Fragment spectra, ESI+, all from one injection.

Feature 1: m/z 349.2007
strong (>30%): 349.1999 [C20H29O5+ precursor]
medium (5-30%): 331.1904 [C20H27O4+ (H2O lost)] 313.1784 224.1284 205.1221 [C13H17O2+] 165.0911 [C10H13O2+] 159.1167 [C12H15+] 153.0910 [C9H13O2+] 149.0960 [C10H13O+] 145.1013 [C11H13+] 137.0959 [C9H13O+] 135.0803 [C9H11O+] 133.1014 [C10H13+] 125.0961 [C8H13O+] 123.0803 [C8H11O+] 121.1013 121.0648 [C8H9O+] 119.0855 [C9H11+] 109.0650 [C7H9O+] 107.0854 [C8H11+] 105.0699 [C8H9+] 99.0441 [C5H7O2+] 95.0854 [C7H11+] 95.0492 [C6H7O+] 93.0698 [C7H9+] 85.0648 [C5H9O+] 81.0699 [C6H9+] 55.0547 [C4H7+]
Annotation: Composition C20H29O5+; not identified further. This scan alone may not settle the call. Estimated probability 0.95. Observed at 269 s.

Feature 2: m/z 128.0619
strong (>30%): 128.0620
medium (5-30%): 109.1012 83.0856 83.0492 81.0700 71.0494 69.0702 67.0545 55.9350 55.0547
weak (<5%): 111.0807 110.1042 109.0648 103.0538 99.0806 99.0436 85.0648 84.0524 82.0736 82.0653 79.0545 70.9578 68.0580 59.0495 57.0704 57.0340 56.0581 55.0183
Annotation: Likely inorganic or metal-containing ion. This scan alone may not settle the call. Estimated probability 0.78. Observed at 270 s.

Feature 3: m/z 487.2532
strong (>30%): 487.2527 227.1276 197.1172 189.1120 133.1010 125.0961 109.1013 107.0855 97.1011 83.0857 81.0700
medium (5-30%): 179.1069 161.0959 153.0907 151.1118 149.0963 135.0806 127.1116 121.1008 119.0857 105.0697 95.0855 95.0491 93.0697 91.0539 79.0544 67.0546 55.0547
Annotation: Candidate ion formulas, none certain: C24H39O10+ (100% of fragment height). If C24H39O10+: peaks explained: 227.1276 C12H19O4+, 197.1172 C11H17O3+, 189.1120 C9H17O4+, 179.1069 C11H15O2+, 161.0959 C11H13O+, 153.0907 C9H13O2+, 151.1118 C10H15O+, 149.0963 C10H13O+, 135.0806 C9H11O+, 133.1010 C10H13+, 127.1116 C8H15O+, 125.0961 C8H13O+, 119.0857 C9H11+, 109.1013 C8H13+, 107.0855 C8H11+, 105.0697 C8H9+, 97.1011 C7H13+, 95.0855 C7H11+, 95.0491 C6H7O+, 93.0697 C7H9+, 91.0539 C7H7+, 83.0857 C6H11+, 81.0700 C6H9+, 79.0544 C6H7+, 67.0546 C5H7+, 55.0547 C4H7+. Observed at 262 s.

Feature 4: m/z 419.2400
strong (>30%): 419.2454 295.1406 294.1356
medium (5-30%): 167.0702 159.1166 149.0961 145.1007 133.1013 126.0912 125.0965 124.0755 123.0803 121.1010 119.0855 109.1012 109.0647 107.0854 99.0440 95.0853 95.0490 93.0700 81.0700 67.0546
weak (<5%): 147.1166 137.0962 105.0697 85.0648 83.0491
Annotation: By mass alone: 159.1166 C12H15+, 149.0961 C10H13O+, 147.1166 C11H15+, 145.1007 C11H13+, 137.0962 C9H13O+, 133.1013 C10H13+, 126.0912 C7H12NO+, 125.0965 C8H13O+, 124.0755 C7H10NO+, 123.0803 C8H11O+, 119.0855 C9H11+, 109.1012 C8H13+, 109.0647 C7H9O+, 107.0854 C8H11+, 105.0697 C8H9+, 99.0440 C5H7O2+, 95.0853 C7H11+, 95.0490 C6H7O+, 93.0700 C7H9+, 85.0648 C5H9O+, 83.0491 C5H7O+, 81.0700 C6H9+, 67.0546 C5H7+. Observed at 267 s.

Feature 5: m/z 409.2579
strong (>30%): 409.2588 [C23H37O6+ precursor] 183.1018 [C10H15O3+] 165.0909 [C10H13O2+] 137.0961 [C9H13O+] 125.0959 [C8H13O+] 123.0803 [C8H11O+] 121.1010 119.0854 [C9H11+] 107.0854 [C8H11+] 99.0441 [C5H7O2+] 95.0854 [C7H11+] 93.0698 [C7H9+] 83.0492 [C5H7O+] 81.0700 [C6H9+]
medium (5-30%): 257.0439 167.1069 [C10H15O2+] 163.1117 [C11H15O+] 161.0959 [C11H13O+] 151.1115 [C10H15O+] 149.0960 [C10H13O+] 145.1013 [C11H13+] 133.1010 [C10H13+] 127.1117 [C8H15O+] 111.0804 [C7H11O+] 109.1010 [C8H13+] 95.0490 [C6H7O+] 71.0494 [C4H7O+] 69.0338 [C4H5O+]
Annotation: Ion formula probably C23H37O6+. The call may need more than this one scan. Estimated probability 0.60. Observed at 271 s.

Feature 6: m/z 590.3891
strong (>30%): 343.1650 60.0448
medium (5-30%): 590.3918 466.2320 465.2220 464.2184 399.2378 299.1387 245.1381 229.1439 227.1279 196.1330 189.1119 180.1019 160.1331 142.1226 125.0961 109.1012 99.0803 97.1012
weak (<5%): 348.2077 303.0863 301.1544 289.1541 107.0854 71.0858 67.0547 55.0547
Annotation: By mass alone: 160.1331 C8H18NO2+, 142.1226 C8H16NO+, 125.0961 C8H13O+, 109.1012 C8H13+, 99.0803 C6H11O+, 97.1012 C7H13+, 60.0448 C2H6NO+. Observed at 272 s.

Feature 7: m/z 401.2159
strong (>30%): 401.2155 200.1282 189.1121 175.0971 143.0703 125.0961 121.1010 111.0805 107.0855 97.1012 93.0699 83.0857 81.0701 69.0702 55.0547
medium (5-30%): 213.1122 161.0960 157.0858 139.1116 139.0752 135.0801 119.0855 109.1012 99.0441 97.0648 95.0856 79.0543 67.0545
Annotation: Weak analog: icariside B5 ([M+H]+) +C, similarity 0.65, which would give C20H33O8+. Candidate ion formulas, none certain: C20H33O8+ (89% of fragment height). The first would be C20H32O8 as [M+H]+. If C20H33O8+: assigned ions: 213.1122 C11H17O4+, 189.1121 C9H17O4+, 175.0971 C8H15O4+, 161.0960 C11H13O+, 157.0858 C8H13O3+, 143.0703 C7H11O3+, 139.1116 C9H15O+, 139.0752 C8H11O2+, 135.0801 C9H11O+, 125.0961 C8H13O+, 119.0855 C9H11+, 111.0805 C7H11O+, 109.1012 C8H13+, 107.0855 C8H11+, 99.0441 C5H7O2+, 97.1012 C7H13+, 97.0648 C6H9O+, 95.0856 C7H11+, 93.0699 C7H9+, 83.0857 C6H11+, 81.0701 C6H9+, 79.0543 C6H7+, 69.0702 C5H9+, 67.0545 C5H7+, 55.0547 C4H7+. Observed at 266 s.

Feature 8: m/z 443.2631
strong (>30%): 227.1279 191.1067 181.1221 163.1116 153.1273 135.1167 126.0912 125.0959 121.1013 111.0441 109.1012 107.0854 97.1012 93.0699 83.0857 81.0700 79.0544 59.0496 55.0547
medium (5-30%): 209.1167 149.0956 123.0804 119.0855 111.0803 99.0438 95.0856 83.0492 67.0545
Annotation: By mass alone: 163.1116 C11H15O+, 153.1273 C10H17O+, 135.1167 C10H15+, 126.0912 C7H12NO+, 125.0959 C8H13O+, 123.0804 C8H11O+, 119.0855 C9H11+, 111.0803 C7H11O+, 111.0441 C6H7O2+, 109.1012 C8H13+, 107.0854 C8H11+, 99.0438 C5H7O2+, 97.1012 C7H13+, 95.0856 C7H11+, 93.0699 C7H9+, 83.0857 C6H11+, 83.0492 C5H7O+, 81.0700 C6H9+, 79.0544 C6H7+, 67.0545 C5H7+, 59.0496 C3H7O+, 55.0547 C4H7+. Observed at 269 s.

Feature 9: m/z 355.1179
strong (>30%): 355.1191 [C20H19O6+ precursor] 323.0910 [C19H15O5+ (CH4O lost)] 201.0542 [C12H9O3+] 137.0598 [C8H9O2+] 125.0960 [C8H13O+] 107.0855 [C8H11+] 97.1012 95.0856 [C7H11+] 93.0697 [C7H9+] 83.0856 [C6H11+] 81.0700 [C6H9+]
medium (5-30%): 295.0948 277.0860 [C18H13O3+ (C2H6O3 lost)] 189.1119 175.0965 153.0906 [C9H13O2+] 151.0755 [C9H11O2+] 149.0962 [C10H13O+] 147.1168 123.0803 [C8H11O+] 121.1010 111.0804 [C7H11O+] 109.1011 [C8H13+] 105.0700 [C8H9+] 83.0492 [C5H7O+] 69.0702 [C5H9+] 67.0546 [C5H7+] 55.0547 [C4H7+]
Annotation: Ion formula probably C20H19O6+. This scan alone may not settle the call. Estimated probability 0.61. Observed at 268 s.

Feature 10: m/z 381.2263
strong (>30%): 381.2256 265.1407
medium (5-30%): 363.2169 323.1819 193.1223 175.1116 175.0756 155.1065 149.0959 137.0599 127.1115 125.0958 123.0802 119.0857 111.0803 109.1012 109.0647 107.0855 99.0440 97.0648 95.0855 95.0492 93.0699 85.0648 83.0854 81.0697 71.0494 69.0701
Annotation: Losses from the precursor: H2O to 363.2169. By mass alone: 155.1065 C9H15O2+, 149.0959 C10H13O+, 137.0599 C8H9O2+, 127.1115 C8H15O+, 125.0958 C8H13O+, 123.0802 C8H11O+, 119.0857 C9H11+, 111.0803 C7H11O+, 109.1012 C8H13+, 109.0647 C7H9O+, 107.0855 C8H11+, 99.0440 C5H7O2+, 97.0648 C6H9O+, 95.0855 C7H11+, 95.0492 C6H7O+, 93.0699 C7H9+, 85.0648 C5H9O+, 83.0854 C6H11+, 81.0697 C6H9+, 71.0494 C4H7O+, 69.0701 C5H9+. Observed at 265 s.

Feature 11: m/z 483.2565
strong (>30%): 483.2550 [C23H40NaO9+ precursor] 359.1601 289.1535 123.0414 [C5H8NaO2+]
medium (5-30%): 267.1199 [C12H20NaO5+] 229.1331 195.0652 [C10H11O4+] 153.0545 [C8H9O3+] 149.0957 [C10H13O+] 133.1012 [C10H13+] 125.0958 [C8H13O+] 125.0597 [C7H9O2+] 123.0804 [C8H11O+] 121.1010 119.0857 [C9H11+] 109.1010 [C8H13+] 109.0646 [C7H9O+] 107.0853 [C8H11+] 105.0697 [C8H9+] 99.0439 [C5H7O2+] 95.0855 [C7H11+] 95.0491 [C6H7O+] 93.0697 [C7H9+] 83.0857 [C6H11+] 81.0702 [C6H9+] 71.0493 [C4H7O+] 67.0546 [C5H7+]
weak (<5%): 104.1069
Annotation: Likely formula C23H40O9 ([M+Na]+, ion C23H40NaO9+). This ion alone may not settle the call. Estimated probability 0.77. Observed at 266 s.

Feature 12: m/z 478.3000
strong (>30%): 59.0496 [C3H7O+]
medium (5-30%): 183.1014 [C10H15O3+] 165.0911 [C10H13O2+] 163.1117 [C11H15O+] 149.0959 [C10H13O+] 147.1168 [C11H15+] 145.1011 [C11H13+] 127.1115 [C8H15O+] 125.0961 [C8H13O+] 123.0802 [C8H11O+] 121.1011 121.0649 [C8H9O+] 111.0805 [C7H11O+] 109.1011 [C8H13+] 109.0649 [C7H9O+] 107.0854 [C8H11+] 105.0699 [C8H9+] 101.0597 [C5H9O2+] 99.0440 [C5H7O2+] 97.0650 [C6H9O+] 95.0856 [C7H11+] 95.0490 [C6H7O+] 93.0699 [C7H9+] 85.0648 [C5H9O+] 83.0492 [C5H7O+] 81.0700 [C6H9+] 71.0494 [C4H7O+] 55.0547 [C4H7+]
Annotation: Likely formula C23H40O9 ([M+NH4]+, ion C23H44NO9+). Estimated probability 0.84. Observed at 270 s.

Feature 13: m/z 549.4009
strong (>30%): 549.4010 [C30H53N4O5+ precursor]
medium (5-30%): 335.1849 [C19H27O5+] 175.1197 [C6H15N4O2+] 158.0925 [C6H12N3O2+] 125.0962 [C8H13O+] 119.0855 [C9H11+] 109.1014 [C8H13+] 107.0855 [C8H11+] 95.0856 [C7H11+] 70.0654 [C4H8N+]
weak (<5%): 496.3562 300.1804 [C15H26NO5+] 299.1758 [C18H23N2O2+] 165.0892 [C8H11N3O+•] 163.1117 [C11H15O+] 149.0959 [C10H13O+] 137.0598 [C8H9O2+] 135.1162 [C10H15+] 135.0805 [C9H11O+] 123.0804 [C8H11O+] 121.1012 109.0651 [C7H9O+] 99.0437 [C5H7O2+] 95.0490 [C6H7O+] 93.0700 [C7H9+] 83.0493 [C5H7O+] 81.0700 [C6H9+] 55.0547 [C4H7+]
Annotation: Ion formula probably C30H53N4O5+. Estimated probability 0.59. Observed at 271 s.

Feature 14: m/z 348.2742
strong (>30%): 331.1907 267.1206 224.1278 223.1199 194.0809 173.1175 [C9H17O3+] 149.0958 [C10H13O+] 145.1008 [C11H13+] 137.0961 [C9H13O+] 135.0806 [C9H11O+] 125.0960 [C8H13O+] 123.0803 [C8H11O+] 121.1011 121.0651 [C8H9O+] 119.0854 [C9H11+] 111.0804 [C7H11O+] 109.1011 [C8H13+] 109.0648 [C7H9O+] 107.0855 [C8H11+] 99.0440 [C5H7O2+] 95.0855 [C7H11+] 95.0490 [C6H7O+] 93.0697 [C7H9+] 83.0492 [C5H7O+] 81.0700 [C6H9+]
medium (5-30%): 161.0959 [C11H13O+] 159.1174 [C12H15+] 105.0701 [C8H9+]
Annotation: Ion formula probably C18H38NO5+. This scan alone may not settle the call. Estimated probability 0.84. Observed at 264 s.

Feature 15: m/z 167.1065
strong (>30%): 167.1064 [C10H15O2+ precursor] 149.1325 121.1011 107.0855 [C8H11+ (C2H4O2 lost)] 93.0698 [C7H9+ (C3H6O2 lost)] 83.0856 [C6H11+ (C4H4O2 lost)] 81.0700 [C6H9+ (C4H6O2 lost)] 69.0702 [C5H9+ (C5H6O2 lost)] 67.0545 [C5H7+]
medium (5-30%): 149.0961 [C10H13O+ (H2O lost)] 125.0962 [C8H13O+ (C2H2O lost)] 123.0440 [C7H7O2+ (C3H8 lost)] 121.0646 [C8H9O+ (C2H6O lost)] 111.0804 [C7H11O+ (C3H4O lost)] 109.1011 [C8H13+ (C2H2O2 lost)] 109.0648 [C7H9O+ (C3H6O lost)] 108.0808 107.0492 [C7H7O+ (C3H8O lost)] 106.0652 97.0648 [C6H9O+ (C4H6O lost)] 95.0854 [C7H11+ (C3H4O2 lost)] 91.0541 [C7H7+ (C3H8O2 lost)] 85.0648 [C5H9O+ (C5H6O lost)] 83.0492 [C5H7O+ (C5H8O lost)] 79.0544 [C6H7+ (C4H8O2 lost)] 71.0494 [C4H7O+ (C6H8O lost)] 57.0339 [C3H5O+] 55.0547 [C4H7+]
Annotation: Composition C10H15O2+; not identified further. Estimated probability 0.99. Observed at 263 s.

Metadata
Source: Homo sapiens
Mass spectrometer: Q Exactive
Treatment: sleep restriction/sleep loss
Material: stool
Time: visit 2
Extract: ethanol-water (9:1)
Method: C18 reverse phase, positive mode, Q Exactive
Title: ONR Primary - Stool
Keywords: metabolomics, GNPS, Humans, Sleep
